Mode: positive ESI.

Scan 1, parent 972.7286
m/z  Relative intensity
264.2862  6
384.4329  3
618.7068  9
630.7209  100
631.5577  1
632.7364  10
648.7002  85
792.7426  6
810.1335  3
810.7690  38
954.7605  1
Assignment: Ion formula C54H102NO13+; adduct and structure open. This scan alone may not settle the call. RT = 61.7 min

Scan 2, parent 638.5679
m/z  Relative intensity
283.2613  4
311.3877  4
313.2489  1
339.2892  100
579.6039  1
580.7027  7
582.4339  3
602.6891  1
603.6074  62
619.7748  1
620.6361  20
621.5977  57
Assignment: Ion formula probably C39H76NO5+. RT = 61.8 min

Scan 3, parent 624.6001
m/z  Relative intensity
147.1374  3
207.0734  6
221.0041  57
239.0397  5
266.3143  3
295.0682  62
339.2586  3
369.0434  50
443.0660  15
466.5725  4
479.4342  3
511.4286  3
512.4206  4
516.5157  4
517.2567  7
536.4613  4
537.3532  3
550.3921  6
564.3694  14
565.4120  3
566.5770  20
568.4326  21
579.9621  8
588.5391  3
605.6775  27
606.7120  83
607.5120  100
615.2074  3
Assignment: Likely siloxane background ion. This scan alone may not settle the call. RT = 61.8 min

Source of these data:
Species: Homo sapiens
Acquired on: LTQ Orbitrap Velos
Study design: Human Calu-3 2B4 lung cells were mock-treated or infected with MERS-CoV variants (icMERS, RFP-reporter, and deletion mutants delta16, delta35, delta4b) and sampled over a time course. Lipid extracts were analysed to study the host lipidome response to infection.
This injection: material: Calu-3 2B4 cells; method: lipidomics, positive mode; treatment: MERS-CoV expressing RFP infection; time: 7 hours
Study: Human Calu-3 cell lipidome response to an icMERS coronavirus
